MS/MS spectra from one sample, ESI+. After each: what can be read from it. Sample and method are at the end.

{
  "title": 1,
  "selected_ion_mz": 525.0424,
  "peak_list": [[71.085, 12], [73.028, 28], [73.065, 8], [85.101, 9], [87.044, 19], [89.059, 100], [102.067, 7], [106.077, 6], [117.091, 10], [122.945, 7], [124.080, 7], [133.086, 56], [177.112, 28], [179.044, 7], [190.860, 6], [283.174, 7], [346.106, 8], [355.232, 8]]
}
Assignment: By mass alone: 117.091 C6H13O2+, 89.059 C4H9O2+, 87.044 C4H7O2+, 85.101 C6H13+, 73.065 C4H9O+, 73.028 C3H5O2+, 71.085 C5H11+. The spectrum may be mixed. Observed at 2.5 min. Energy setting: 35.

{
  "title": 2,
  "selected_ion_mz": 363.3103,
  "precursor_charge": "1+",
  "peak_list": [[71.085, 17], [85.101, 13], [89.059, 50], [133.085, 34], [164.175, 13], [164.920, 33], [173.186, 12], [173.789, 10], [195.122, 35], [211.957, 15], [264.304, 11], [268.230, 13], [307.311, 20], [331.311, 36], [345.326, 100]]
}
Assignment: Best ion formula, uncertain: C20H43O5+. This spectrum alone may not be enough to confirm it. Observed at 2.5 min. Energy setting: 35.

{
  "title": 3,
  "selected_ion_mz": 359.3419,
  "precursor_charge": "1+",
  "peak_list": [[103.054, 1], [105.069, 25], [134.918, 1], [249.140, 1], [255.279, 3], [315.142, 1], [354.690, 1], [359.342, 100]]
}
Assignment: Best ion formula, uncertain: C24H43N2+. A better scan would help confirm this. Estimated probability 0.85. Observed at 2.6 min. Energy setting: 35.
Candidates for C24H42N2 [M+H]+, with the chance of each: 1-[(4-methylphenyl)methyl]-4-(10-methylundecyl)piperazine, Cc1ccc(CN2CCN(CCCCCCCCCC(C)C)CC2)cc1 18%; Feclemine, CCN(CC)CC(CN(CC)CC)C(c1ccccc1)C1CCCCC1 3%; not listed 79%

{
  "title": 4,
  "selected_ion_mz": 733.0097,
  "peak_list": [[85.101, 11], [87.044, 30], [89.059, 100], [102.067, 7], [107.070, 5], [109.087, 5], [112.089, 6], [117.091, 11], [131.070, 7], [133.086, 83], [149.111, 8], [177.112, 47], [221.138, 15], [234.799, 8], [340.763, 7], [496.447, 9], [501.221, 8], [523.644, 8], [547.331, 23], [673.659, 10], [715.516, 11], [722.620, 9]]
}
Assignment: By mass alone: 131.070 C6H11O3+, 117.091 C6H13O2+, 107.070 C4H11O3+, 89.059 C4H9O2+, 87.044 C4H7O2+, 85.101 C6H13+. Observed at 2.6 min. Energy setting: 35.

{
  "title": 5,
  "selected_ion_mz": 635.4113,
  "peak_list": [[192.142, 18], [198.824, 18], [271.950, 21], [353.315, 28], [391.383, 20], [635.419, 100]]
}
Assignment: Best ion formula, uncertain: C34H60NaO9+. This ion alone may not settle the call. Observed at 2.5 min. Energy setting: 35.

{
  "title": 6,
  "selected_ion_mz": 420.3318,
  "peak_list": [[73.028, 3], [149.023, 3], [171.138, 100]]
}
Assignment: [M+NH4]+ of C22H42O6; best candidate, uncertain: Triethylene glycol bis(2-ethylhexanoate), CCCCC(CC)C(=O)OCCOCCOCCOC(=O)C(CC)CCCC. Estimated probability 0.60. Observed at 2.6 min. Energy setting: 35.
Candidates for C22H42O6 [M+NH4]+, with the chance of each: Triethylene glycol bis(2-ethylhexanoate), CCCCC(CC)C(=O)OCCOCCOCCOC(=O)C(CC)CCCC 60%; not listed 40%

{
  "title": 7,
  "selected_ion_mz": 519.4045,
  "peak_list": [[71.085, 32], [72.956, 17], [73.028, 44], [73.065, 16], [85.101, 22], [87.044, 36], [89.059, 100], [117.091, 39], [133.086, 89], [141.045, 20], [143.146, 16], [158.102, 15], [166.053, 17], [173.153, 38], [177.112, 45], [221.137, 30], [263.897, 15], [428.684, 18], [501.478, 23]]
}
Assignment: By mass alone: 173.153 C10H21O2+, 117.091 C6H13O2+, 89.059 C4H9O2+, 87.044 C4H7O2+, 85.101 C6H13+, 73.065 C4H9O+, 73.028 C3H5O2+, 71.085 C5H11+. The spectrum may be mixed. Observed at 2.5 min. Energy setting: 35.

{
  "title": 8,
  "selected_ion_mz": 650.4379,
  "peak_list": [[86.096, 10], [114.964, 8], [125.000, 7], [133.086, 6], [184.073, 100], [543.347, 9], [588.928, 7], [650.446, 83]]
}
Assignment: By mass alone: 86.096 C5H12N+. The spectrum may be mixed. Observed at 2.5 min. Energy setting: 35.

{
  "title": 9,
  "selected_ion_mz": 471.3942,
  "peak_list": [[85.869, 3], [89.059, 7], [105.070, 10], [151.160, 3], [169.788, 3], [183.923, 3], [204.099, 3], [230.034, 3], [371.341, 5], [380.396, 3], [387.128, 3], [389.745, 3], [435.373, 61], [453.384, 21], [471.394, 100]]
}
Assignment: Formula candidates: C30H51N2O2+ (56% of fragment height). Top candidate: [M+H]+ of C30H50N2O2. Under C30H51N2O2+: main product ions: 453.384 C30H49N2O+, 435.373 C30H47N2+, 371.341 C25H43N2+, 105.070 C8H9+. Mass differences fit H2O to 453.384, 2 H2O to 435.373. Observed at 2.5 min. Energy setting: 35.

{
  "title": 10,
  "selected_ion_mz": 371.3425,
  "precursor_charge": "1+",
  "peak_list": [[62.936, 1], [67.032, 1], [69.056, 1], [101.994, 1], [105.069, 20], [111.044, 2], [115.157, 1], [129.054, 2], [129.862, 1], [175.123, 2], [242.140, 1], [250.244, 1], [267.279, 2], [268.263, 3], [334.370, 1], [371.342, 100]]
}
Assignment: By mass alone: 129.054 C6H9O3+, 111.044 C6H7O2+, 105.069 C8H9+. Observed at 2.5 min. Energy setting: 35.

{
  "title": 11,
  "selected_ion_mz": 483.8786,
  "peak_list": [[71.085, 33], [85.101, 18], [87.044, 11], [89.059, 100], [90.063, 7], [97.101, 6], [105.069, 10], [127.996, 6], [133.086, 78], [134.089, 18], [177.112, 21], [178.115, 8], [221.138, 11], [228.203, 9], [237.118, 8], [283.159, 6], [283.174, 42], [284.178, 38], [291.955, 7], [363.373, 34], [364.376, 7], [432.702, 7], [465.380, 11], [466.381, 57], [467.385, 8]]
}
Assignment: By mass alone: 105.069 C8H9+, 97.101 C7H13+, 89.059 C4H9O2+, 87.044 C4H7O2+, 85.101 C6H13+, 71.085 C5H11+. The spectrum may be mixed. Observed at 2.5 min. Energy setting: 35.

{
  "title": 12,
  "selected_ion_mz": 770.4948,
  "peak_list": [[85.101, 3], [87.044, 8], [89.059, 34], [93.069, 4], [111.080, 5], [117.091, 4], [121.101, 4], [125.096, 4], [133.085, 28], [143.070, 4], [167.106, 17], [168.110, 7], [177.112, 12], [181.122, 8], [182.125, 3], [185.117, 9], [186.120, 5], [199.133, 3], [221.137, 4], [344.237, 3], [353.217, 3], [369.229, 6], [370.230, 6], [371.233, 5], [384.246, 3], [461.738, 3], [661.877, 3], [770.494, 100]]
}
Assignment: [M+NH4]+ of C41H66O12; best candidate, uncertain: Monactin, CCC1CC2CCC(O2)C(C)C(=O)OC(C)CC2CCC(O2)C(C)C(=O)OC(C)CC2CCC(O2)C(C)C(=O)OC(C)CC2CCC(O2)C(C)C(=O)O1. The selected precursor is its M+2 isotope peak. Estimated probability 0.63. The spectrum may be mixed. Observed at 2.5 min. Energy setting: 35.

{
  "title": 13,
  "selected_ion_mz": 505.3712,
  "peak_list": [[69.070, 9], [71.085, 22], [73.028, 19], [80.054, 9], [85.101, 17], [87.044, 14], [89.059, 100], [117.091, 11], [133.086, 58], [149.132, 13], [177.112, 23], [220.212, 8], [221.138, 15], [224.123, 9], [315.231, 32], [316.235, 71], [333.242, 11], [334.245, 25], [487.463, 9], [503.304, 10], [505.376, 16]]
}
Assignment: By mass alone: 149.132 C11H17+, 117.091 C6H13O2+, 89.059 C4H9O2+, 87.044 C4H7O2+, 85.101 C6H13+, 73.028 C3H5O2+, 71.085 C5H11+, 69.070 C5H9+. The spectrum may be mixed. Observed at 2.6 min. Energy setting: 35.

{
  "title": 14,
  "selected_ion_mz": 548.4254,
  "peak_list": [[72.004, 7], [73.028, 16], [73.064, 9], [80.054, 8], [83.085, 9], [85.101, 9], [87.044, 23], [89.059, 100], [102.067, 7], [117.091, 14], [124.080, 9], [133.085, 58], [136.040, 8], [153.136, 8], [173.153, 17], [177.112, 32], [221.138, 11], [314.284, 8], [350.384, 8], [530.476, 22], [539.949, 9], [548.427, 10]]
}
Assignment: By mass alone: 173.153 C10H21O2+, 117.091 C6H13O2+, 89.059 C4H9O2+, 87.044 C4H7O2+, 85.101 C6H13+, 83.085 C6H11+, 73.064 C4H9O+, 73.028 C3H5O2+. The spectrum may be mixed. Observed at 2.5 min. Energy setting: 35.

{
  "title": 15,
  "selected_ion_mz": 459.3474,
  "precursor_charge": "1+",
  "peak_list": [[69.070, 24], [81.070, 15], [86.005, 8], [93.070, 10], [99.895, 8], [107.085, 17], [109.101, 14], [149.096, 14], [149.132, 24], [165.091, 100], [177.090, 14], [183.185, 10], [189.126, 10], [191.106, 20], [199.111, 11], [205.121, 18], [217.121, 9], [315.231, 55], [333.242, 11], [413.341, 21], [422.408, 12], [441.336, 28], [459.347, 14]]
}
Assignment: Best ion formula, uncertain: C29H47O4+. A better scan would help confirm this. Estimated probability 0.74. Observed at 2.6 min. Energy setting: 35.

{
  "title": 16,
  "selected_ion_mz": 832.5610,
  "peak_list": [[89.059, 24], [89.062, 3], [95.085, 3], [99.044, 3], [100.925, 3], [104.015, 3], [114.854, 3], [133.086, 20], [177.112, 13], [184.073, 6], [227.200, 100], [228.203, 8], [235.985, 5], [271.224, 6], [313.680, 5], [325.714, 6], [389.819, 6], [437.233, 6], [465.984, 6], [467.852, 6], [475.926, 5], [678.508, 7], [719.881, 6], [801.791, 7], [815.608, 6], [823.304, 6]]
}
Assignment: Best ion formula, uncertain: C40H82NO16+. This spectrum alone may not be enough to confirm it. Estimated probability 0.75. The spectrum may be mixed. Observed at 2.5 min. Energy setting: 35.
Candidates for C40H78O16 [M+NH4]+, with the chance of each: CCCCCCCCCCCCCC(=O)OCCOCCOCCOCCOCCOCCOCCOCCOCCOCCOCCOCCOCC(=O)O (in silico) 13%; not listed 87%

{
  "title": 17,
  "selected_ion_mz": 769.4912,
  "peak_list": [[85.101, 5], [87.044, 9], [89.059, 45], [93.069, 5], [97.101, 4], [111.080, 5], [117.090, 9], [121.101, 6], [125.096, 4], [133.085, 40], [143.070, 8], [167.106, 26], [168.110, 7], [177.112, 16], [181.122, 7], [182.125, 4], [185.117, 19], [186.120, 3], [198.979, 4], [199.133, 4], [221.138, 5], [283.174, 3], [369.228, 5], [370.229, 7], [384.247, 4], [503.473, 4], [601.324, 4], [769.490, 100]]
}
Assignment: Likely Monactin, CCC1CC2CCC(O2)C(C)C(=O)OC(C)CC2CCC(O2)C(C)C(=O)OC(C)CC2CCC(O2)C(C)C(=O)OC(C)CC2CCC(O2)C(C)C(=O)O1 (C41H66O12, [M+NH4]+). The selected precursor is its M+1 isotope peak. Estimated probability 0.85. The spectrum may be mixed. Observed at 2.6 min. Energy setting: 35.

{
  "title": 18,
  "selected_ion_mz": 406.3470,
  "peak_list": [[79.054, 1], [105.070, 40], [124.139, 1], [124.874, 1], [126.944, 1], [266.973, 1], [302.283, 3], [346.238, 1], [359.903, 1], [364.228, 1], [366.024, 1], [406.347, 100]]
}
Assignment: Formula candidates: C29H44N+ (52% of fragment height). Under C29H44N+: assigned ions: 302.283 C21H36N+, 105.070 C8H9+. Observed at 2.5 min. Energy setting: 35.

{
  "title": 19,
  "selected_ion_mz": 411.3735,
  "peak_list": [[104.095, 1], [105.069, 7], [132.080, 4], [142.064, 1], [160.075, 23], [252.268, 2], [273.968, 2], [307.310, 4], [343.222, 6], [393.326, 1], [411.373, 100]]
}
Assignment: By mass alone: 142.064 C10H8N+, 132.080 C9H10N+, 105.069 C8H9+. The spectrum may be mixed. Observed at 2.5 min. Energy setting: 35.

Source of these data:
Organism: Homo sapiens
Acquired on: Obitrap ID-X Tribrid
Material: tibial bone
Method: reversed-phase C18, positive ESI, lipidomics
Decomposition stage: Skeletonised
Time: 219 days post-mortem
Clinical group: deceased body donor
Dataset: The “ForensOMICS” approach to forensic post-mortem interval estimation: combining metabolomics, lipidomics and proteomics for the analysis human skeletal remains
